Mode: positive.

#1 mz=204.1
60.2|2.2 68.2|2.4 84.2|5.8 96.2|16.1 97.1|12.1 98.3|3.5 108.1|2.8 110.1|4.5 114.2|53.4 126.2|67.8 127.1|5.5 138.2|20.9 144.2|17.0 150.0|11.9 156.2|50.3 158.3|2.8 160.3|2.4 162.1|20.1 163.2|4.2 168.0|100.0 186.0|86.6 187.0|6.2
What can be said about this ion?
Best ion formula, uncertain: C8H14NO5+. This spectrum alone may not be enough to confirm it. Elutes at 378 s. CE 35.

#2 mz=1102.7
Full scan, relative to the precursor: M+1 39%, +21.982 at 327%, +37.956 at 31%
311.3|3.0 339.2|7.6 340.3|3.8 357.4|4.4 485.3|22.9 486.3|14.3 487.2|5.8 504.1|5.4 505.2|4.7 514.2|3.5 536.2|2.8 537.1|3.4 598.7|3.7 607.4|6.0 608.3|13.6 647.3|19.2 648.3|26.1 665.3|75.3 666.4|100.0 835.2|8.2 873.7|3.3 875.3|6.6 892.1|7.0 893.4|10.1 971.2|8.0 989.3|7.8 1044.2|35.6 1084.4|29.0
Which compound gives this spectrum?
[M+H]+ of C60H92N8O11; a weak lead is Aureobasidin A, CCC(C)C1NC(=O)C2CCCN2C(=O)C(Cc2ccccc2)N(C)C(=O)C(Cc2ccccc2)NC(=O)C(C(C)C)N(C)C(=O)C(C(C)CC)OC(=O)C(C(C)(C)O)N(C)C(=O)C(CC(C)C)NC(=O)C(C(C)C)N(C)C1=O or something close to it. What was isolated is the M+1 isotope of that ion. Confidence 0.52. Elutes at 336 s. CE 35.

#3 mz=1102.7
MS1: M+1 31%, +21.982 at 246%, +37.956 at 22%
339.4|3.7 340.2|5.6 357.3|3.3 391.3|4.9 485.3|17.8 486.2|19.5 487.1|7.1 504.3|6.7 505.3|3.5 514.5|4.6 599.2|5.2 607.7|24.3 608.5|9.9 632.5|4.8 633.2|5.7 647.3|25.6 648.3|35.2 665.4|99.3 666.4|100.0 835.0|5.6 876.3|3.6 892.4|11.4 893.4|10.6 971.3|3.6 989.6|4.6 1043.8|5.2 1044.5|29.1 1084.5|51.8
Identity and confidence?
[M+H]+ of C60H92N8O11; a weak lead is Aureobasidin A, CCC(C)C1NC(=O)C2CCCN2C(=O)C(Cc2ccccc2)N(C)C(=O)C(Cc2ccccc2)NC(=O)C(C(C)C)N(C)C(=O)C(C(C)CC)OC(=O)C(C(C)(C)O)N(C)C(=O)C(CC(C)C)NC(=O)C(C(C)C)N(C)C1=O or something close to it. What was isolated is the M+1 isotope of that ion. Confidence 0.52. Elutes at 323 s. CE 35.

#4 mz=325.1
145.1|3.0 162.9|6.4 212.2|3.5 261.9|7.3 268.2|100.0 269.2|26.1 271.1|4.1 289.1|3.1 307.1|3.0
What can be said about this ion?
Best ion formula, uncertain: C12H21O10+. This spectrum alone may not be enough to confirm it. Elutes at 377 s. CE 35.

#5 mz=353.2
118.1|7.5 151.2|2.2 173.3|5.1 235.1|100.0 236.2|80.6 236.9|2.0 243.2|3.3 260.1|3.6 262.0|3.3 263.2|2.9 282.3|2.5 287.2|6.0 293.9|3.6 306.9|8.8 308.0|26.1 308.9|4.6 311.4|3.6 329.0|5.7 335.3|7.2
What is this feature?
Best ion formula, uncertain: C24H33O2+. This spectrum alone may not be enough to confirm it. Elutes at 401 s. CE 35.

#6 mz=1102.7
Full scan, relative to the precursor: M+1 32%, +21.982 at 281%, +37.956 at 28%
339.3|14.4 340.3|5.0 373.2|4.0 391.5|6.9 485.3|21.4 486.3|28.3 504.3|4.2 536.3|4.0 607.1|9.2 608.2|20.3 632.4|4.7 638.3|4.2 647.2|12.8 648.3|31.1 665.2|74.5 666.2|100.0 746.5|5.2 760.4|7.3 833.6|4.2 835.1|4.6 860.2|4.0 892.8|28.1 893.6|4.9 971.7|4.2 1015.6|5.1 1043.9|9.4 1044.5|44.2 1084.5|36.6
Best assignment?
Best ion formula, uncertain: C60H93N8O11+. What was isolated is the M+1 isotope of that ion. Elutes at 326 s. CE 35.

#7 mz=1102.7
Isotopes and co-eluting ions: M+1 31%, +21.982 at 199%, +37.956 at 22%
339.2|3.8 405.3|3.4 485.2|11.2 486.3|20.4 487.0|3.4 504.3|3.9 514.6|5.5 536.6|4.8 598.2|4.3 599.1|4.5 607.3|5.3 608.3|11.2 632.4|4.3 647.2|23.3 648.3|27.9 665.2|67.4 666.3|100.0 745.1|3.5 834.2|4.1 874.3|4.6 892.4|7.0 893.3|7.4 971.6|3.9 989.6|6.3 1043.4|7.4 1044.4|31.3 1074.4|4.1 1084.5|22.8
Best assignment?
[M+H]+ of C60H92N8O11; a weak lead is Aureobasidin A, CCC(C)C1NC(=O)C2CCCN2C(=O)C(Cc2ccccc2)N(C)C(=O)C(Cc2ccccc2)NC(=O)C(C(C)C)N(C)C(=O)C(C(C)CC)OC(=O)C(C(C)(C)O)N(C)C(=O)C(CC(C)C)NC(=O)C(C(C)C)N(C)C1=O or something close to it. What was isolated is the M+1 isotope of that ion. Confidence 0.52. Elutes at 329 s. CE 35.

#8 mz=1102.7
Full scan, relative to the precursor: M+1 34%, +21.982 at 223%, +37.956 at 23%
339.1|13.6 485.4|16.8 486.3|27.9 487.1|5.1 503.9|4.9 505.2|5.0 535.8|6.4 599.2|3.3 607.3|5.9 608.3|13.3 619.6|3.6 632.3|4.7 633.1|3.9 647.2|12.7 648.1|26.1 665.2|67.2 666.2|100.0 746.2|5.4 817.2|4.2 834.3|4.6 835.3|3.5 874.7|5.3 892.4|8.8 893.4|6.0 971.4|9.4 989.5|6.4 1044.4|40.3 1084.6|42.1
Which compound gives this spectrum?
Best ion formula, uncertain: C56H100N3O18+. This spectrum alone may not be enough to confirm it. Confidence 0.55. Elutes at 33 s. CE 35.

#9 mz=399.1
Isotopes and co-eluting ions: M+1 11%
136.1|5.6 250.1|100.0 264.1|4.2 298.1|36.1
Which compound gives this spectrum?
Best ion formula, uncertain: C15H23N6O5S+. This spectrum alone may not be enough to confirm it. Confidence 0.84. Elutes at 376 s. CE 35.
Chance of each structure for C15H23N6O5S [M+H]+: S-adenosyl-L-methionine, C[S+](CCC(N)C(=O)O)CC1OC(n2cnc3c(N)ncnc32)C(O)C1O, p=0.30 | something else, p=0.70

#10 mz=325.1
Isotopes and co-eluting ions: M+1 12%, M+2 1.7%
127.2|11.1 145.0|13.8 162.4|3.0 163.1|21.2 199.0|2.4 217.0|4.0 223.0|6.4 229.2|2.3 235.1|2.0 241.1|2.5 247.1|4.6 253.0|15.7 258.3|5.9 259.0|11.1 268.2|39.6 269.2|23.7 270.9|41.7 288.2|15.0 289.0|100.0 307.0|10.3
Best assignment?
Best ion formula, uncertain: C12H21O10+. This spectrum alone may not be enough to confirm it. Elutes at 389 s. CE 35.

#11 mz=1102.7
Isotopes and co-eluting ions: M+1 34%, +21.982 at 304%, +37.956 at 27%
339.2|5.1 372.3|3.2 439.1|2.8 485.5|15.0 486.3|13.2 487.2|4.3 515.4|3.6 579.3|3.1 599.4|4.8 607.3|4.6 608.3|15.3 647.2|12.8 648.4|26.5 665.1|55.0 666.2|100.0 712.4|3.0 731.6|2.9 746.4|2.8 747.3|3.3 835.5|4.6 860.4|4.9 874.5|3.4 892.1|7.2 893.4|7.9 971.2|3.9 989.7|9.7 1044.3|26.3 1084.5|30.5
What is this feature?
[M+H]+ of C60H92N8O11; a weak lead is Aureobasidin A, CCC(C)C1NC(=O)C2CCCN2C(=O)C(Cc2ccccc2)N(C)C(=O)C(Cc2ccccc2)NC(=O)C(C(C)C)N(C)C(=O)C(C(C)CC)OC(=O)C(C(C)(C)O)N(C)C(=O)C(CC(C)C)NC(=O)C(C(C)C)N(C)C1=O or something close to it. What was isolated is the M+1 isotope of that ion. Confidence 0.52. Elutes at 345 s. CE 35.

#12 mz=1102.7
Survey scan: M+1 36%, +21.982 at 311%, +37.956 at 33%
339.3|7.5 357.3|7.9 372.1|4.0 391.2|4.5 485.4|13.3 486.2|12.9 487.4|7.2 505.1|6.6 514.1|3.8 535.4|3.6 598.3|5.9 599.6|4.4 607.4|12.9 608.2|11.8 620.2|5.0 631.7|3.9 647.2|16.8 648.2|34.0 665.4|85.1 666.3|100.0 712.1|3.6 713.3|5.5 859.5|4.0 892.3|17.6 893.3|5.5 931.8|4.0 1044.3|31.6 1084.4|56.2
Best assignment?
[M+H]+ of C60H92N8O11; a weak lead is Aureobasidin A, CCC(C)C1NC(=O)C2CCCN2C(=O)C(Cc2ccccc2)N(C)C(=O)C(Cc2ccccc2)NC(=O)C(C(C)C)N(C)C(=O)C(C(C)CC)OC(=O)C(C(C)(C)O)N(C)C(=O)C(CC(C)C)NC(=O)C(C(C)C)N(C)C1=O or something close to it. What was isolated is the M+1 isotope of that ion. Confidence 0.52. Elutes at 332 s. CE 35.

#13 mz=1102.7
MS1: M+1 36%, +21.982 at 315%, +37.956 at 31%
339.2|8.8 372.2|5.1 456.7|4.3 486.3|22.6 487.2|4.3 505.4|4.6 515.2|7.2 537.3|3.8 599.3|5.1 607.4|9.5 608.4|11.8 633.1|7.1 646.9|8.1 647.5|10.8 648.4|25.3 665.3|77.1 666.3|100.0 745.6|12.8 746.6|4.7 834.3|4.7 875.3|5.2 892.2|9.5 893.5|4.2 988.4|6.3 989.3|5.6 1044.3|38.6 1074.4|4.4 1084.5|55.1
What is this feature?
[M+H]+ of C60H92N8O11; a weak lead is Aureobasidin A, CCC(C)C1NC(=O)C2CCCN2C(=O)C(Cc2ccccc2)N(C)C(=O)C(Cc2ccccc2)NC(=O)C(C(C)C)N(C)C(=O)C(C(C)CC)OC(=O)C(C(C)(C)O)N(C)C(=O)C(CC(C)C)NC(=O)C(C(C)C)N(C)C1=O or something close to it. What was isolated is the M+1 isotope of that ion. Confidence 0.52. Elutes at 339 s. CE 35.

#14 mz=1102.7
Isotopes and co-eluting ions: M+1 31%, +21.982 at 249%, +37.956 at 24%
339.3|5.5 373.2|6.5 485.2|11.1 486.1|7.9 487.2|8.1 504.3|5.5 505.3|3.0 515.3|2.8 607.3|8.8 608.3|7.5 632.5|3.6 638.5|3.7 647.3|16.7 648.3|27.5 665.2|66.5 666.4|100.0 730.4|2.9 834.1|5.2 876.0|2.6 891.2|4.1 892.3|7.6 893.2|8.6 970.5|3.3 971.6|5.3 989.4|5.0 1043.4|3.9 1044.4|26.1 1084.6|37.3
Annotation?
Best ion formula, uncertain: C56H100N3O18+. This spectrum alone may not be enough to confirm it. Confidence 0.55. Elutes at 186 s. CE 35.

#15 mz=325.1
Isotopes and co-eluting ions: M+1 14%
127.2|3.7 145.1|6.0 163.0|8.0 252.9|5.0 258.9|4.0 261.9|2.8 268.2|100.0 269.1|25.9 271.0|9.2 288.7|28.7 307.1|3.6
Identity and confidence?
Best ion formula, uncertain: C12H21O10+. This spectrum alone may not be enough to confirm it. Elutes at 379 s. CE 35.

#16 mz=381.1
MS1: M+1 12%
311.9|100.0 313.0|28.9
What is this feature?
Reads as inorganic or metal-containing ion. This scan alone may not settle the call. Confidence 0.78. Elutes at 402 s. CE 35.

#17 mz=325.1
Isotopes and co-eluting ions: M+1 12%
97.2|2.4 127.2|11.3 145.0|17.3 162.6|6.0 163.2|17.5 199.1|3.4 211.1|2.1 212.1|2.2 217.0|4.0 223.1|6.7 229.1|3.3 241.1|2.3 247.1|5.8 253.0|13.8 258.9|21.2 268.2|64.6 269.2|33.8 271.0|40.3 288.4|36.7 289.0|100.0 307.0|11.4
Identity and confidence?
Best ion formula, uncertain: C12H21O10+. This spectrum alone may not be enough to confirm it. Elutes at 380 s. CE 35.

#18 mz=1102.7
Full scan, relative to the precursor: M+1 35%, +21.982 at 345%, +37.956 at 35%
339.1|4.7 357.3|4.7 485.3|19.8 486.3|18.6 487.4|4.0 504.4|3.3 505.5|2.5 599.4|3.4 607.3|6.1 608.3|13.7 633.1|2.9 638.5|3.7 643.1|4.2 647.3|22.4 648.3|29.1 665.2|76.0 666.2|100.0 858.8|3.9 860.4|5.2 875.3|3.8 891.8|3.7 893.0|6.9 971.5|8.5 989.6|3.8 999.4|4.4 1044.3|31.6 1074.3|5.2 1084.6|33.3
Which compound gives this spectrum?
[M+H]+ of C60H92N8O11; a weak lead is Aureobasidin A, CCC(C)C1NC(=O)C2CCCN2C(=O)C(Cc2ccccc2)N(C)C(=O)C(Cc2ccccc2)NC(=O)C(C(C)C)N(C)C(=O)C(C(C)CC)OC(=O)C(C(C)(C)O)N(C)C(=O)C(CC(C)C)NC(=O)C(C(C)C)N(C)C1=O or something close to it. What was isolated is the M+1 isotope of that ion. Confidence 0.52. Elutes at 342 s. CE 35.

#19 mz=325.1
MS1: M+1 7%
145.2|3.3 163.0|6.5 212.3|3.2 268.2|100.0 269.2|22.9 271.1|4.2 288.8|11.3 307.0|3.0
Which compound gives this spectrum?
Best ion formula, uncertain: C12H21O10+. This spectrum alone may not be enough to confirm it. Elutes at 392 s. CE 35.

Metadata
Species named by the depositors: Spinacia oleracea
MS platform: LTQ-FT (Thermo Fisher Scientific)
Run details: treatment: normal film; cultivar: Wasesaradaakari; tissue: leaf; organism: Spinacia oleracea
